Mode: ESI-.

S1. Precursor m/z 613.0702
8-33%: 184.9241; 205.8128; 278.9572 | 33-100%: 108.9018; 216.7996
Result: Likely inorganic or metal-containing ion.

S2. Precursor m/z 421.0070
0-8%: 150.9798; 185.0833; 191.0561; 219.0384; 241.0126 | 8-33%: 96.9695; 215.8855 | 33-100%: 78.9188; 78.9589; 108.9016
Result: Likely inorganic or metal-containing ion.

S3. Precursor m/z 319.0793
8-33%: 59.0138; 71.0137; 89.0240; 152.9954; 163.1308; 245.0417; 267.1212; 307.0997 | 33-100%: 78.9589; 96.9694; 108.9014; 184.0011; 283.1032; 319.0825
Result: Neutral losses: HCl to 283.1032. Small ions: 89.0240 C3H5O3-, 71.0137 C3H3O2-, 59.0138 C2H3O2-.

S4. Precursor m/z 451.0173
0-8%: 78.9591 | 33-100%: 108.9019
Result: Likely inorganic or metal-containing ion.

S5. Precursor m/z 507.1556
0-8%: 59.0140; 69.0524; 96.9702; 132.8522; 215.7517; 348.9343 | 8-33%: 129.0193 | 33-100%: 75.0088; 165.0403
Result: Small ions: 129.0193 C5H5O4-, 75.0088 C2H3O3-, 59.0140 C2H3O2-. Formula candidates: C30H23N2O6- 0.27.

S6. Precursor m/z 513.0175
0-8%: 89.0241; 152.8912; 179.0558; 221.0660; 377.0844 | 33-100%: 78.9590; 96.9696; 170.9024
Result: Likely inorganic or metal-containing ion.

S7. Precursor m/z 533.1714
0-8%: 93.0344 | 8-33%: 85.0294 [C4H5O2-] | 33-100%: 191.0557 [C7H11O6-]
Result: Best ion formula, uncertain: C19H33O17-.

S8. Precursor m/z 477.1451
0-8%: 59.0138 [C2H3O2-]; 61.9882; 72.9929; 87.0091; 89.0244 [C3H5O3-]; 94.0630; 183.9032; 279.1598; 341.1078 [C12H21O11-] | 8-33%: 75.0086 [C2H3O3-] | 33-100%: 135.0299 [C4H7O5-]
Result: Best ion formula, uncertain: C16H29O16-.

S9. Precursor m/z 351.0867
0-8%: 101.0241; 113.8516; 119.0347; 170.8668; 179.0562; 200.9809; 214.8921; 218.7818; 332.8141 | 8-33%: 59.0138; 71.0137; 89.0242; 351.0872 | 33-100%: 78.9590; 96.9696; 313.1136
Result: C11H22ClO10-; most likely C11H22O10 as [M+Cl]-. No structure assigned. The selected precursor is its M+2 isotope peak.

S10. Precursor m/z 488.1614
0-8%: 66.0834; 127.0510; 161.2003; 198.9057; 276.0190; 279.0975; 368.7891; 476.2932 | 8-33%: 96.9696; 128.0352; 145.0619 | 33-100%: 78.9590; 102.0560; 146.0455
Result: Small ions: 146.0455 C5H8NO4-, 145.0619 C5H9N2O3-, 128.0352 C5H6NO3-, 127.0510 C5H7N2O2-, 102.0560 C4H8NO2-.

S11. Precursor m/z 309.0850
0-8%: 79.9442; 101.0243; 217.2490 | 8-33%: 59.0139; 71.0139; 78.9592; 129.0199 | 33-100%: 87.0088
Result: Small ions: 101.0243 C4H5O3-, 87.0088 C3H3O3-, 71.0139 C3H3O2-, 59.0139 C2H3O2-. Formula candidates: C10H18N2O7P- 0.22.

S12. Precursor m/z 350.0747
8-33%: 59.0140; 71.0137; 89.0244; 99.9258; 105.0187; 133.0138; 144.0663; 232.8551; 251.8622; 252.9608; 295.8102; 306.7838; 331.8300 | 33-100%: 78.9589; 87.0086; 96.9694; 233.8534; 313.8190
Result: Likely inorganic or metal-containing ion.

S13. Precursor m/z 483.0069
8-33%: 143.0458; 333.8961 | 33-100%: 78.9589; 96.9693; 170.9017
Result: Likely inorganic or metal-containing ion.

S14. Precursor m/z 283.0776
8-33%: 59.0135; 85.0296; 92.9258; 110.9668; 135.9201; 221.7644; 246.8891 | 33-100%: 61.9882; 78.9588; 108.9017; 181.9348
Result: Small ions: 85.0296 C4H5O2-, 59.0135 C2H3O2-.

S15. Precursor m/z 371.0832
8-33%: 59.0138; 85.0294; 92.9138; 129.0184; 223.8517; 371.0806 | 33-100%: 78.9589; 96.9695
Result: Composition C12H19O13-; not identified further. Another ion of the same compound would help confirm this. Much of the strong signal is not assigned to this ion.
